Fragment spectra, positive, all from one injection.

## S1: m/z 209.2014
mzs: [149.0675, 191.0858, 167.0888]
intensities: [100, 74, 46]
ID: Ion formula C13H25N2+; adduct and structure open. This scan alone may not settle the call. Some main peaks are unassigned, so the spectrum may be mixed. Observed at 65.6 min.

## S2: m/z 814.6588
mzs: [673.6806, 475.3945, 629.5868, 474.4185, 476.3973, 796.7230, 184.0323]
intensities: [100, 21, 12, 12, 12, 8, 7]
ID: A weak lead: PE O-42:3, C47H90NO7P, [M+H]+. The selected precursor is its M+2 isotope peak. Observed at 65.8 min.

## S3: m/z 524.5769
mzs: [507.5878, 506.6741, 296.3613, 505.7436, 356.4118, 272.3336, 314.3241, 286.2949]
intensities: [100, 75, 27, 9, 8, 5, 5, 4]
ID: Ion formula C35H74NO+; adduct and structure open. This scan alone may not settle the call. Observed at 66.3 min.

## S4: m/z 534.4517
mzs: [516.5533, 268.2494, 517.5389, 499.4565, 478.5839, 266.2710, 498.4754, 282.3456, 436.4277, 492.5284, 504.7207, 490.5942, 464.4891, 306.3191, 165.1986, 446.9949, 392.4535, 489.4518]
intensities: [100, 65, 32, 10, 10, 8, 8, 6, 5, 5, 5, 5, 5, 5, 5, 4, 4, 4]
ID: Ion formula probably C33H60NO4+. This scan alone may not settle the call. Observed at 66.4 min.

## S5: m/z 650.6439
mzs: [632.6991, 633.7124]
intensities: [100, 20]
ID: Ion formula probably C42H84NO3+. Observed at 66.5 min.

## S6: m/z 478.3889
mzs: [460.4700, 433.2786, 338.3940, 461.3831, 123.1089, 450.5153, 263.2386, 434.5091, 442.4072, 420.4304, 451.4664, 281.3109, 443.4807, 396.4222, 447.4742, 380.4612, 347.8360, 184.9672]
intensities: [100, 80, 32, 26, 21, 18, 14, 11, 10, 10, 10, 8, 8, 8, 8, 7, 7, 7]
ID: Ion formula probably C29H52NO4+. Observed at 66.6 min.

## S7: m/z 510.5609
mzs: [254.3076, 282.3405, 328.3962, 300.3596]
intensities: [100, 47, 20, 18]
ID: Ion formula C34H72NO+; adduct and structure open. This scan alone may not settle the call. Observed at 66.7 min.

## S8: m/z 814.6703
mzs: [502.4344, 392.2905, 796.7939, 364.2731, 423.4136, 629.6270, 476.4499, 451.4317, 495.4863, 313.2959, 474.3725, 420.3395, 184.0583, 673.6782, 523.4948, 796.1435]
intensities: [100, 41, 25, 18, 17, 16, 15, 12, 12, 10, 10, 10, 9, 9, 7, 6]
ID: Ion formula probably C47H93NO7P+. This scan alone may not settle the call. Observed at 67.2 min.

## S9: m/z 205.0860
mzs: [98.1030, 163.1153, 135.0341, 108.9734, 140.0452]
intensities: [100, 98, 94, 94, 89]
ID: Ion formula probably C12H13O3+. Observed at 67.3 min.

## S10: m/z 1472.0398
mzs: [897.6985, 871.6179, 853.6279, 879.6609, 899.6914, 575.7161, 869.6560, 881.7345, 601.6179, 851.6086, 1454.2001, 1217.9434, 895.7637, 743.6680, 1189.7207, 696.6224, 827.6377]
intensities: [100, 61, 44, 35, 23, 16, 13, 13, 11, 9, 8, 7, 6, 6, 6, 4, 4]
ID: Ion formula probably C81H150NO17P2+. The selected precursor is its M+1 isotope peak. Observed at 67.4 min.

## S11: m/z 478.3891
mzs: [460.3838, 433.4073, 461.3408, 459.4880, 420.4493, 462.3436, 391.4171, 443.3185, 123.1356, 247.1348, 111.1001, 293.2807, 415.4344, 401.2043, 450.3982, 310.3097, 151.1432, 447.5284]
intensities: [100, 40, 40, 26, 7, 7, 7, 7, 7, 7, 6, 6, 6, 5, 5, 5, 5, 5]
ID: Ion formula probably C29H52NO4+. Some main peaks are unassigned, so the spectrum may be mixed. Observed at 67.9 min.

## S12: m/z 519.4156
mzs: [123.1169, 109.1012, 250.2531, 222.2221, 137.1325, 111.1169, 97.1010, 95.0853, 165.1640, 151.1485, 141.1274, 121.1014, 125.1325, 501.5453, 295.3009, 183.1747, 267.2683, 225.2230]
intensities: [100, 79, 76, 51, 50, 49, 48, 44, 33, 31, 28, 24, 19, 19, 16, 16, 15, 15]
ann: ["C9H15+", "C8H13+", "C17H32N+", "C15H28N+", "C10H17+", "C8H15+", "C7H13+", "C7H11+", "C12H21+", "C11H19+", "C9H17O+", "C9H13+", "C9H17+", null, "C20H39O+", "C12H23O+", "C18H35O+", null]
ID: Ion formula probably C31H55N2O4+. Another ion of the same compound would help confirm this. Observed at 67.9 min.

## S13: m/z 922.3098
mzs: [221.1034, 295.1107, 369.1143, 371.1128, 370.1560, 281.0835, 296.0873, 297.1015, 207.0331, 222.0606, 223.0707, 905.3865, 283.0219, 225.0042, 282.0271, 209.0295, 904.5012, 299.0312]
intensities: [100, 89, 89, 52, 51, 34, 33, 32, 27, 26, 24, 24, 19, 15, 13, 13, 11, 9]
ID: Reads as siloxane background ion. This scan alone may not settle the call. Observed at 68.4 min.

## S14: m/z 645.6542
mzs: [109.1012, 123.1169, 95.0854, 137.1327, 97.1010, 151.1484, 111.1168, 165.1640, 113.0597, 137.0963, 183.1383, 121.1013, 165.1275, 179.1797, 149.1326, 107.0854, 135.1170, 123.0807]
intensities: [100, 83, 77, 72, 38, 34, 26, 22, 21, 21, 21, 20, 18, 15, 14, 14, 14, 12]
ann: ["C8H13+", "C9H15+", "C7H11+", "C10H17+", "C7H13+", "C11H19+", "C8H15+", "C12H21+", "C6H9O2+", "C9H13O+", "C11H19O2+", "C9H13+", "C11H17O+", "C13H23+", "C11H17+", "C8H11+", "C10H15+", "C8H11O+"]
ID: Ion formula probably C44H85O2+. Observed at 68.5 min.

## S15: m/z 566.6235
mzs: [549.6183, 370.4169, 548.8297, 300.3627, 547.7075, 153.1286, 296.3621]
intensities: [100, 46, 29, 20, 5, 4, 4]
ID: Ion formula probably C38H80NO+. Observed at 68.7 min.

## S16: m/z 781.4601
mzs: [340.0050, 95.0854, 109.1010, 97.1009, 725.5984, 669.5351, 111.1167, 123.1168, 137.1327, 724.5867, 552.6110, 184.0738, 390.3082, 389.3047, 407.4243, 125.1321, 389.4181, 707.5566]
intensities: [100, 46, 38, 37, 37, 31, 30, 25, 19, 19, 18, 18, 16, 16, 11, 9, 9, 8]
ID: Small ions: 137.1327 C10H17+, 125.1321 C9H17+, 123.1168 C9H15+, 111.1167 C8H15+, 109.1010 C8H13+, 97.1009 C7H13+, 95.0854 C7H11+. Observed at 69.0 min.

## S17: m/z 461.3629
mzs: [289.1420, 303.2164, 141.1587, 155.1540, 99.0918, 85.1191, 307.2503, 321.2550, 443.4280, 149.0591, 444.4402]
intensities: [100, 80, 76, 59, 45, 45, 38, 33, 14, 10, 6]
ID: Ion formula C29H49O4+; adduct and structure open. This scan alone may not settle the call. Some main peaks are unassigned, so the spectrum may be mixed. Observed at 69.4 min.

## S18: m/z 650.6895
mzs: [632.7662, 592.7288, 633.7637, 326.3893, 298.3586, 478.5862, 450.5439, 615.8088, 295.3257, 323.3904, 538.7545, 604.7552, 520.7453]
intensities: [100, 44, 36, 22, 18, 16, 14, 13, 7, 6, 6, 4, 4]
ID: Reads as inorganic or metal-containing ion. Observed at 69.4 min.

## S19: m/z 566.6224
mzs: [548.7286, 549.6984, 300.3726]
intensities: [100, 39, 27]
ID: Reads as inorganic or metal-containing ion. Observed at 69.8 min.

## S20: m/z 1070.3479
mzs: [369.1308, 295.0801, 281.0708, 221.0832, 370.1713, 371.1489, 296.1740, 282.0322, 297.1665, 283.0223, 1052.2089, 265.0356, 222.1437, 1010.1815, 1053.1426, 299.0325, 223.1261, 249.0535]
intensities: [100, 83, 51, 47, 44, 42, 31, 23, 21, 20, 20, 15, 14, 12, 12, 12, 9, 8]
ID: Reads as siloxane background ion. This scan alone may not settle the call. Observed at 69.8 min.

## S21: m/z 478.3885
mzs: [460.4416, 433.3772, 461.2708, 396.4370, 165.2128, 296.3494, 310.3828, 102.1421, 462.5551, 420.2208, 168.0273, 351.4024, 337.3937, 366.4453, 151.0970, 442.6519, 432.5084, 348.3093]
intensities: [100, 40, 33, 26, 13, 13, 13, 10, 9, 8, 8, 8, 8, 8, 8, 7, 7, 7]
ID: Ion formula C29H52NO4+; adduct and structure open. This scan alone may not settle the call. Some main peaks are unassigned, so the spectrum may be mixed. Observed at 69.8 min.

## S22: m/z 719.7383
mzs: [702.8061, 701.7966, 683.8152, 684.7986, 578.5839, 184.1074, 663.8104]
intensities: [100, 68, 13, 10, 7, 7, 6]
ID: Ion formula probably C47H95N2O2+. Another ion of the same compound would help confirm this. Some main peaks are unassigned, so the spectrum may be mixed. Observed at 69.8 min.

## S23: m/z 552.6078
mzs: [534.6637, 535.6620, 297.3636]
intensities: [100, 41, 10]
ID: Ion formula probably C37H78NO+. Observed at 70.0 min.

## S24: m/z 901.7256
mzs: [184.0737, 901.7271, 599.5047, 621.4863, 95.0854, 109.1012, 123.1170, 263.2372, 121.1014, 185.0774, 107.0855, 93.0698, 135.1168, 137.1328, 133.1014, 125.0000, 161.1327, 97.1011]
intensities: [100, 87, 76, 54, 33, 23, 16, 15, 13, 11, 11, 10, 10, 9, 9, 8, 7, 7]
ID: Small ions: 161.1327 C12H17+, 137.1328 C10H17+, 135.1168 C10H15+, 133.1014 C10H13+, 123.1170 C9H15+, 121.1014 C9H13+, 109.1012 C8H13+, 107.0855 C8H11+, 97.1011 C7H13+, 95.0854 C7H11+, 93.0698 C7H9+. Observed at 70.3 min.

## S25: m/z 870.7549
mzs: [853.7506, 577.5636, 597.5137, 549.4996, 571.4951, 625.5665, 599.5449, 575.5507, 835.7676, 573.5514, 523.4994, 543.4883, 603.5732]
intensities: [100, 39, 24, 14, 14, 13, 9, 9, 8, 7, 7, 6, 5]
ann: ["C55H99NO5+•", null, "C39H67NO3+•", null, "C34H67O6+", null, null, null, null, null, null, null, "C40H75O3+"]
ID: Ion formula probably C55H100NO6+. Class: Glycerolipids. Observed at 70.4 min.

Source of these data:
Species: Homo sapiens
Instrument: LTQ Orbitrap Velos
Study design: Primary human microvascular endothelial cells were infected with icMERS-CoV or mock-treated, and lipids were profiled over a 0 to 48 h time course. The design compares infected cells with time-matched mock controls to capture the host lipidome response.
This injection: extract: MPLEx chloroform phase (lipids); time: 0 h; method: lipidomics, positive mode, HSS T3 column, LTQ Orbitrap Velos; material: primary human microvascular endothelial cells; treatment: mock infection
Study: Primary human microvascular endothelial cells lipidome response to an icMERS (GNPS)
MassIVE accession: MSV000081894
